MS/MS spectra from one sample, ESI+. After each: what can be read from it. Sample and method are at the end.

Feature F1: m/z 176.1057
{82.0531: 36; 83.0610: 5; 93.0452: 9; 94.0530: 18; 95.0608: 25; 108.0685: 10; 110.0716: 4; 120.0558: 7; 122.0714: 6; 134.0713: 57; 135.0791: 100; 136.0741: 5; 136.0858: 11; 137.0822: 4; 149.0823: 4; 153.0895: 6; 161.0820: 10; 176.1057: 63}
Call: Low-mass fragments fit 134.0713 C7H8N3+, 122.0714 C6H8N3+, 120.0558 C6H6N3+. RT = 9.8 min

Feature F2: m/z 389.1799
{83.0497: 9 <C5H7O+>; 101.0600: 3; 111.0444: 18 <C6H7O2+>; 127.0755: 6 <C7H11O2+>; 129.0547: 5 <C6H9O3+>; 149.0233: 33 <C8H5O3+>; 155.0703: 100; 156.0737: 10; 167.0337: 3; 173.0809: 32; 174.0839: 3; 217.1069: 16 <C10H17O5+ (loss of C8H12O4)>; 218.1097: 2; 261.1335: 4 <C12H21O6+ (loss of C6H8O3)>; 345.1581: 4; 389.1801: 34 <C18H29O9+ (precursor)>}
Call: Tentatively 1,4,7,14,17-pentaoxacyclotricosane-8,13,18,23-tetrone, O=C1CCCCC(=O)OCCOC(=O)CCCCC(=O)OCCOCCO1 (C18H28O9, [M+H]+). RT = 10.1 min.
Candidates for C18H28O9 [M+H]+, with the chance of each: 1,4,7,14,17-pentaoxacyclotricosane-8,13,18,23-tetrone, O=C1CCCCC(=O)OCCOC(=O)CCCCC(=O)OCCOCCO1: 0.65; other: 0.35

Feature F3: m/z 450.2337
{83.0497: 5 <C5H7O+>; 111.0443: 12 <C6H7O2+>; 127.0752: 3; 129.0546: 3; 155.0702: 100; 156.0736: 11; 173.0807: 22; 174.0844: 2; 217.1069: 18 <C10H17O5+>; 218.1106: 2; 261.1327: 2; 389.1801: 10 <C18H29O9+ (loss of C2H7NO)>; 390.1841: 3; 433.2066: 80 <C20H33O10+ (loss of NH3)>; 434.2101: 24; 435.2125: 4}
Call: Likely 1,4,7,14,17,20-hexaoxacyclohexacosane-8,13,21,26-tetrone, O=C1CCCCC(=O)OCCOCCOC(=O)CCCCC(=O)OCCOCCO1 (C20H32O10, [M+NH4]+). Class: Carboxylic acids and derivatives. RT = 10.2 min.
Candidates for C20H32O10 [M+NH4]+, with the chance of each: 1,4,7,14,17,20-hexaoxacyclohexacosane-8,13,21,26-tetrone, O=C1CCCCC(=O)OCCOCCOC(=O)CCCCC(=O)OCCOCCO1: 0.74; other: 0.26

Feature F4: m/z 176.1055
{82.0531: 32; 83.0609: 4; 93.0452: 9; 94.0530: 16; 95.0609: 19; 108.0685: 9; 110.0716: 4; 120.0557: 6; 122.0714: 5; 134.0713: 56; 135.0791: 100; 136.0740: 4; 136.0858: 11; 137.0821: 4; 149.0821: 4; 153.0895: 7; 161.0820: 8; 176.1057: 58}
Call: Low-mass fragments fit 134.0713 C7H8N3+, 120.0557 C6H6N3+. RT = 10.2 min

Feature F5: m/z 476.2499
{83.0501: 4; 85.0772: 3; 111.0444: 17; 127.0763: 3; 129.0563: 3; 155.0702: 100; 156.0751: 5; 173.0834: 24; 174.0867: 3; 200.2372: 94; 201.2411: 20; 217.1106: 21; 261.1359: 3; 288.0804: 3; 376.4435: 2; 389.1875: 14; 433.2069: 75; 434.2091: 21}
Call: Tentative formulas, best first: C22H38NO10+, score 0.49. Low-mass fragments fit 111.0444 C6H7O2+. RT = 10.3 min

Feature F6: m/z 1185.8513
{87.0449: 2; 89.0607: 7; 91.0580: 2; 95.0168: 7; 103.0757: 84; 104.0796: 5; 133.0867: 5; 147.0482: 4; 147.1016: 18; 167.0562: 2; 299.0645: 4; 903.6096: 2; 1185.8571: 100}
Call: Low-mass fragments fit 103.0757 C5H11O2+, 89.0607 C4H9O2+. RT = 10.5 min

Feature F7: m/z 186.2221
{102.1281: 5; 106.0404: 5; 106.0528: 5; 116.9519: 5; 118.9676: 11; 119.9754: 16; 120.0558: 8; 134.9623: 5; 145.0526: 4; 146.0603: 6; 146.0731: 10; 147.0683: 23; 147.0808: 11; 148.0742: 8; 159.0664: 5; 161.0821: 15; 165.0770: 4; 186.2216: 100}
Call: Best ion formula, uncertain: C12H28N+. Possibly formed in the source. RT = 10.6 min

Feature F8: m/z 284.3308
{97.0774: 1; 99.0809: 3; 102.1283: 3 <C6H16N+ (loss of C13H26)>; 110.0729: 1; 116.9737: 1; 136.0887: 1; 148.0880: 1; 163.0989: 1; 172.2081: 1; 175.0992: 1; 186.2217: 24 <C12H28N+ (loss of C7H14)>; 187.2252: 3; 202.1115: 2; 228.2708: 1; 233.9000: 4; 238.8825: 1; 261.8949: 3; 284.3308: 100 <C19H42N+ (precursor)>}
Call: Best ion formula, uncertain: C19H42N+. This scan alone may not settle the call. RT = 10.6 min

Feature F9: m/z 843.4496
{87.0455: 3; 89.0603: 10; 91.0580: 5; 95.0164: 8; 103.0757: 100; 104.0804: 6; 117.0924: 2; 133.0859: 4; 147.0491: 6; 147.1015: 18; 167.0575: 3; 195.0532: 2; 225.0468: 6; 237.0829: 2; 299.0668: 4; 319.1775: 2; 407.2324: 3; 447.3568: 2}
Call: Low-mass fragments fit 103.0757 C5H11O2+, 89.0603 C4H9O2+. RT = 10.6 min

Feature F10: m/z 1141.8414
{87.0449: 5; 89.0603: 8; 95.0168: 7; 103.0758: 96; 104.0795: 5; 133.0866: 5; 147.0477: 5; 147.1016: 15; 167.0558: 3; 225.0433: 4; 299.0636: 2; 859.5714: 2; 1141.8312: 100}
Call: Low-mass fragments fit 103.0758 C5H11O2+, 89.0603 C4H9O2+. RT = 10.6 min

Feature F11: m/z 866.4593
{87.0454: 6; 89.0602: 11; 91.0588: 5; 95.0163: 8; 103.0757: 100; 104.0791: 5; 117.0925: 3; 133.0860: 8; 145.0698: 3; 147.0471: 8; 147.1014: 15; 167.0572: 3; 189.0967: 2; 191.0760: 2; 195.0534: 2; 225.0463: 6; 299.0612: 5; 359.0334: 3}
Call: Low-mass fragments fit 103.0757 C5H11O2+, 89.0602 C4H9O2+. RT = 10.7 min

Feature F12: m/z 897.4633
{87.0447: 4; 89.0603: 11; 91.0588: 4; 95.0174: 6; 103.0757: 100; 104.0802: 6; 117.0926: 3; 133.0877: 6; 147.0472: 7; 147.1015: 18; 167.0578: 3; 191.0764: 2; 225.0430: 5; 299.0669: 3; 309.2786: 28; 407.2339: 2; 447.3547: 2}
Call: Low-mass fragments fit 103.0757 C5H11O2+, 89.0603 C4H9O2+. RT = 10.7 min

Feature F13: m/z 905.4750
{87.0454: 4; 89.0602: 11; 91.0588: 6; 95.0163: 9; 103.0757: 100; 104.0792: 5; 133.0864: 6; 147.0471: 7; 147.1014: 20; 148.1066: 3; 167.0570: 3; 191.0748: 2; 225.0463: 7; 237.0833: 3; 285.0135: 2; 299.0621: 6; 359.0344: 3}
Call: Low-mass fragments fit 103.0757 C5H11O2+, 89.0602 C4H9O2+. RT = 10.7 min

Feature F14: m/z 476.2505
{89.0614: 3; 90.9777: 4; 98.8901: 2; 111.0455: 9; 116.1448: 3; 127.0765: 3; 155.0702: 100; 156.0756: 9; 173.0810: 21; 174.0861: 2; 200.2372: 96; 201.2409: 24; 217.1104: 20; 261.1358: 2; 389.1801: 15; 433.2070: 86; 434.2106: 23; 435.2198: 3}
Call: Tentative formulas, best first: C22H38NO10+, score 0.13. RT = 10.7 min

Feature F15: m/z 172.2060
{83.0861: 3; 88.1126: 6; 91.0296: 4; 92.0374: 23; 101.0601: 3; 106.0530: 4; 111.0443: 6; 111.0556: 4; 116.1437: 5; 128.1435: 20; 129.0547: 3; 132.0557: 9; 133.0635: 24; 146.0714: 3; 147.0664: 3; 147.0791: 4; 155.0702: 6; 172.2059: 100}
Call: Best ion formula, uncertain: C11H26N+. This scan alone may not settle the call. RT = 10.7 min

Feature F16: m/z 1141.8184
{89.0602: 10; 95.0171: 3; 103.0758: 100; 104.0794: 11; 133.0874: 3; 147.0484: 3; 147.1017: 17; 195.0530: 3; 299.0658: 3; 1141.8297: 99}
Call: Low-mass fragments fit 103.0758 C5H11O2+, 89.0602 C4H9O2+. RT = 10.7 min

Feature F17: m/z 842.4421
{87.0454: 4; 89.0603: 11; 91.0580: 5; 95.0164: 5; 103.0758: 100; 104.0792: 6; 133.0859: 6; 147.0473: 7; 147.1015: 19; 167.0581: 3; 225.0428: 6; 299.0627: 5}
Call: Low-mass fragments fit 103.0758 C5H11O2+, 89.0603 C4H9O2+. RT = 10.7 min

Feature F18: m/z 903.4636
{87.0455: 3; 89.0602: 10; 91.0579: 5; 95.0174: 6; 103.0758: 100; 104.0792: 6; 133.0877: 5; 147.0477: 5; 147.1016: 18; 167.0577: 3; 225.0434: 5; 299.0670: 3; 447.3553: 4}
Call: Low-mass fragments fit 103.0758 C5H11O2+, 89.0602 C4H9O2+. RT = 10.7 min

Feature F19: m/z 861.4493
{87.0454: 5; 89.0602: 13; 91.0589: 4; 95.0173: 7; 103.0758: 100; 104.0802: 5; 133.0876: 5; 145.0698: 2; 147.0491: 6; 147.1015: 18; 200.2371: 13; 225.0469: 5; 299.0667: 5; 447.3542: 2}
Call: Low-mass fragments fit 103.0758 C5H11O2+, 89.0602 C4H9O2+. RT = 10.7 min

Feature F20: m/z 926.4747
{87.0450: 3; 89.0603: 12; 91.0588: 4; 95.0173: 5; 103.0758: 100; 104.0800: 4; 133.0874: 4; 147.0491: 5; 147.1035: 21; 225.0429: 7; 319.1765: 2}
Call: Low-mass fragments fit 103.0758 C5H11O2+, 89.0603 C4H9O2+. RT = 10.8 min

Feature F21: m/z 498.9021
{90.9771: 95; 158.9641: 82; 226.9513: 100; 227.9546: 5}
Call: Probably not a sample metabolite as such: salt cluster ion, C7H3O10F6Na6+. RT = 10.8 min

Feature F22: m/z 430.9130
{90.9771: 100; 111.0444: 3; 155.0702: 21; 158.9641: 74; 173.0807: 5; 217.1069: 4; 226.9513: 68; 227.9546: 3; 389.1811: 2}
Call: Probably not a sample metabolite as such: salt cluster ion, C6H6O12Na7+. RT = 10.8 min

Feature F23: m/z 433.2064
{83.0497: 8 <C5H7O+>; 101.0600: 2; 111.0443: 15 <C6H7O2+>; 113.0599: 2; 127.0754: 5 <C7H11O2+>; 129.0547: 5 <C6H9O3+>; 155.0702: 100; 156.0736: 10; 173.0808: 22; 174.0840: 2; 217.1069: 15 <C10H17O5+>; 218.1103: 2; 389.1803: 7 <C18H29O9+ (loss of C2H4O)>; 433.2064: 26 <C20H33O10+ (precursor)>}
Call: Tentatively 1,4,7,14,17,20-hexaoxacyclohexacosane-8,13,21,26-tetrone, O=C1CCCCC(=O)OCCOCCOC(=O)CCCCC(=O)OCCOCCO1 (C20H32O10, [M+H]+). Class: Carboxylic acids and derivatives. RT = 10.8 min.
Candidates for C20H32O10 [M+H]+, with the chance of each: 1,4,7,14,17,20-hexaoxacyclohexacosane-8,13,21,26-tetrone, O=C1CCCCC(=O)OCCOCCOC(=O)CCCCC(=O)OCCOCCO1: 0.67; other: 0.33

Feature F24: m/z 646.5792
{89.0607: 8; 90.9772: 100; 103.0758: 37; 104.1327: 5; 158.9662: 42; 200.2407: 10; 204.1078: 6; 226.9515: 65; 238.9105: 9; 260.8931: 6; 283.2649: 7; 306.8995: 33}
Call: Likely inorganic or metal-containing ion. This scan alone may not settle the call. RT = 10.8 min

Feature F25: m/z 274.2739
{88.0762: 5 <C4H10NO+ (loss of C12H26O)>; 90.9780: 2; 102.0927: 2; 106.0866: 5 <C4H12NO2+ (loss of C12H24)>; 110.0722: 1; 140.0695: 1; 175.0999: 1; 209.8791: 2; 210.2216: 6 <C14H28N+ (loss of C2H8O2)>; 211.2266: 1; 211.8954: 1; 228.2348: 1; 236.8820: 1; 239.8905: 2; 256.2633: 5 <C16H34NO+ (loss of H2O)>; 269.8992: 3; 274.2737: 100 <C16H36NO2+ (precursor)>}
Call: Best ion formula, uncertain: C16H36NO2+. RT = 10.8 min.
Candidates, with the chance of each: Lauryldiethanolamine, CCCCCCCCCCCCN(CCO)CCO as [M+H]+: 0.13; Palmitic acid, CCCCCCCCCCCCCCCC(=O)O as [M+NH4]+: 0.06; other: 0.81

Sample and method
Source: Homo sapiens
MS platform: Q Exactive
Study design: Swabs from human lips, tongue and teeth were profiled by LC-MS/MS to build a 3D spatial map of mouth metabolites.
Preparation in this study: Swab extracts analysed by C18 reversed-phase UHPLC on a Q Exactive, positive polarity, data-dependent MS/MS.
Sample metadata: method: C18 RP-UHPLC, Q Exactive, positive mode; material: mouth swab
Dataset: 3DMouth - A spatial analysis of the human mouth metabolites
